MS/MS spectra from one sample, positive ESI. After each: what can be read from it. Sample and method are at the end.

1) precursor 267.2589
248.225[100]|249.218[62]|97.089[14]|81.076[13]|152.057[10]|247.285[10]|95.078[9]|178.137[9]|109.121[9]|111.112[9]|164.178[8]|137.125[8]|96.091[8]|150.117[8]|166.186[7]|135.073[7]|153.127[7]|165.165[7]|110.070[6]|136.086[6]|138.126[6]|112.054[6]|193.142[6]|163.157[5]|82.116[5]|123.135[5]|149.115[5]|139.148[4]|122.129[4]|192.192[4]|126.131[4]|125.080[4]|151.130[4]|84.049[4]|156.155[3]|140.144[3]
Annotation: No annotation. Elutes at 24.6 min.

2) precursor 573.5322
304.248[100]|556.564[48]|555.522[45] [C35H68N2NaO+ (H2O lost)]|292.262[28]|433.986[26]|513.409[14]|527.528[12] [C34H68N2Na+ (CH2O2 lost)]|499.388[12]|369.323[10]|343.366[9]|327.294[9]|538.553[8]|517.406[8]|353.285[7]|426.467[7] [C28H60NO+]|311.282[6]|510.511[6]|488.266[6]|485.384[6]|329.337[6]|208.105[6]|432.925[5]|467.235[5]|352.300[5]|237.277[5]|374.274[5]|295.215[5]|552.962[5]|338.777[4]|310.128[4]|515.559[4]|447.787[4]|419.426[4]|498.292[4]|309.193[4]|512.557[4]
Annotation: Likely formula C35H70N2O2 ([M+Na]+, ion C35H70N2NaO2+). Another ion of the same compound would help confirm this. Estimated probability 0.76. Elutes at 25.2 min.

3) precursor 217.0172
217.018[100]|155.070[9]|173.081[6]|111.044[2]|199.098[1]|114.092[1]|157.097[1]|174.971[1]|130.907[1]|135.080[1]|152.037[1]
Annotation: Low-mass fragments fit 111.044 C6H7O2+. Elutes at 25.3 min.

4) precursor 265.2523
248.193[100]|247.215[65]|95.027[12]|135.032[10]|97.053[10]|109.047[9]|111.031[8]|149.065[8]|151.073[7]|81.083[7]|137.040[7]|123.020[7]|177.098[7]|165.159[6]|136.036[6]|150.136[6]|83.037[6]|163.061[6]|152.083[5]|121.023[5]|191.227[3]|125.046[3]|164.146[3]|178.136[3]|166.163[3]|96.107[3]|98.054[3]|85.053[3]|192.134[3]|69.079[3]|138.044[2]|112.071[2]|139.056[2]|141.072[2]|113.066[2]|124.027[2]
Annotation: Ion formula C18H33O+; adduct and structure open. A better scan would help confirm this. Much of the strong signal is not assigned to this ion. Elutes at 25.2 min.

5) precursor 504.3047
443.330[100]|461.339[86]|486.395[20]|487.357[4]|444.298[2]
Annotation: Ion formula C23H48NNaO7P+; adduct and structure open. A better scan would help confirm this. Much of the strong signal is not assigned to this ion. Elutes at 24.3 min.

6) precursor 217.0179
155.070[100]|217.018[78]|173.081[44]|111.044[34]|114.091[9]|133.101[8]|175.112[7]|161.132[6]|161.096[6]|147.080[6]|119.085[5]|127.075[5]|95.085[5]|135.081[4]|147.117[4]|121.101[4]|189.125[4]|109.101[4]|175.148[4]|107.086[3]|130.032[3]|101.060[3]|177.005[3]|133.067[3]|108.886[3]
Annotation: Low-mass fragments fit 111.044 C6H7O2+. Elutes at 24.0 min.

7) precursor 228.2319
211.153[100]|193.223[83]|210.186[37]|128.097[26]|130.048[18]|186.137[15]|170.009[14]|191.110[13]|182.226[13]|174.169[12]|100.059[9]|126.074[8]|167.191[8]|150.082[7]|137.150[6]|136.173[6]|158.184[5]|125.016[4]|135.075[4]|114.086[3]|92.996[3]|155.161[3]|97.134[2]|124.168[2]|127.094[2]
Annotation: Best ion formula, uncertain: C14H30NO+. Much of the strong signal is not assigned to this ion. Elutes at 24.4 min.

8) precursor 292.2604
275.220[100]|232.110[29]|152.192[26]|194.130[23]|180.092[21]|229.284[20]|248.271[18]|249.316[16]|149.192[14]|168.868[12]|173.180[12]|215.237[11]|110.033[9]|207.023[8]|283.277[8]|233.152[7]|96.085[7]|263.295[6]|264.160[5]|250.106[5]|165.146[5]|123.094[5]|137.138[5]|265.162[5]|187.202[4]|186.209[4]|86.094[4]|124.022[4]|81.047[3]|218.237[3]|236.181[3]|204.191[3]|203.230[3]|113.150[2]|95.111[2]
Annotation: Best ion formula, uncertain: C17H35NNaO+. Another ion of the same compound would help confirm this. Much of the strong signal is not assigned to this ion. Elutes at 25.2 min.

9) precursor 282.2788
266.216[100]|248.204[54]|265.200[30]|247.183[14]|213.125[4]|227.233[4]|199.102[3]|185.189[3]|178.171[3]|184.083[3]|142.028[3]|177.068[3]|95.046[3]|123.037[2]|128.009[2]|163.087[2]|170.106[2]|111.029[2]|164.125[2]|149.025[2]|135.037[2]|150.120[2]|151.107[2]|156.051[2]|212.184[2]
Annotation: Best ion formula, uncertain: C18H36NO+. Much of the strong signal is not assigned to this ion. Elutes at 24.2 min.

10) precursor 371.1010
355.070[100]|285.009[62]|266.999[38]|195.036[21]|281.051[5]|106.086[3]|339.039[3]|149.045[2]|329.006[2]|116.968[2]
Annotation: Likely siloxane background ion. Estimated probability 0.95. Elutes at 25.0 min.

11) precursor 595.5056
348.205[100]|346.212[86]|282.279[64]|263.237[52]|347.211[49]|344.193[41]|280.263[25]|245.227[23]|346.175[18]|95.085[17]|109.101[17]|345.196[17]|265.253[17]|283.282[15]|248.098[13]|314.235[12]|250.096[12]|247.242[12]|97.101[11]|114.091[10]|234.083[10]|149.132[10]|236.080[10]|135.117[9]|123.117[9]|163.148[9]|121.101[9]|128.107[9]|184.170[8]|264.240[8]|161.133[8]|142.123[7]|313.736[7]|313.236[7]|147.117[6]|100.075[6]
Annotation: Low-mass fragments fit 163.148 C12H19+, 161.133 C12H17+, 149.132 C11H17+, 147.117 C11H15+, 142.123 C8H16NO+, 135.117 C10H15+, 128.107 C7H14NO+, 123.117 C9H15+, 121.101 C9H13+, 114.091 C6H12NO+, 109.101 C8H13+, 100.075 C5H10NO+, 97.101 C7H13+, 95.085 C7H11+. Elutes at 24.7 min.

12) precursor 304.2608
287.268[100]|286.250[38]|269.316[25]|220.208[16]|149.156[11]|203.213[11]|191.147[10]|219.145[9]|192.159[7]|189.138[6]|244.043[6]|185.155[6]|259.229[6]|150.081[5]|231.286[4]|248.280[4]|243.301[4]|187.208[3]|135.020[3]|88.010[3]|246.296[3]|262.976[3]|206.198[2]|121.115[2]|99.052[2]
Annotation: Best ion formula, uncertain: C18H35NNaO+. Another ion of the same compound would help confirm this. Much of the strong signal is not assigned to this ion. Elutes at 24.2 min.

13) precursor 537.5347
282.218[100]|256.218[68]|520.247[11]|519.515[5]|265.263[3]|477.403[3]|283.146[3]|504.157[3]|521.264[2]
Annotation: Best ion formula, uncertain: C34H69N2O2+. A better scan would help confirm this. Much of the strong signal is not assigned to this ion. Elutes at 24.4 min.

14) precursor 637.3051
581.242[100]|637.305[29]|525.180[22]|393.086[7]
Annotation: Ranked ion formulas (unconfirmed): C28H46N4NaO11+, score 0.08. Mass differences fit C4H8 to 581.242. Elutes at 25.3 min.

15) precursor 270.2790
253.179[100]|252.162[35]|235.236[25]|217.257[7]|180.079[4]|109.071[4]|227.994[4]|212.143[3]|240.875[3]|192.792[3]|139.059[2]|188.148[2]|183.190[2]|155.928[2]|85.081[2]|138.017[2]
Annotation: Best ion formula, uncertain: C17H36NO+. A better scan would help confirm this. Much of the strong signal is not assigned to this ion. Elutes at 24.6 min.

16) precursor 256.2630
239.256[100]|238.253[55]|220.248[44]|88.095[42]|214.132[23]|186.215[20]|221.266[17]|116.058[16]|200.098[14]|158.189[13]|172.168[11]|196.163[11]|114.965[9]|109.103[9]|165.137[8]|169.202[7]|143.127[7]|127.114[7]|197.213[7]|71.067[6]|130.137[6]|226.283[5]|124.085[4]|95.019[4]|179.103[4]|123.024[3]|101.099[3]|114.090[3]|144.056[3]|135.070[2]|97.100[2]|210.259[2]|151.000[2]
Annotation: Best ion formula, uncertain: C16H34NO+. Much of the strong signal is not assigned to this ion. Elutes at 25.0 min.

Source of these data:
Sample origin: Homo sapiens
Acquired on: LTQ Orbitrap Velos
Material: Calu-3 2B4 cells
Time: 12 hours
Method: lipidomics, positive mode
Treatment: MERS-CoV expressing RFP infection
Study: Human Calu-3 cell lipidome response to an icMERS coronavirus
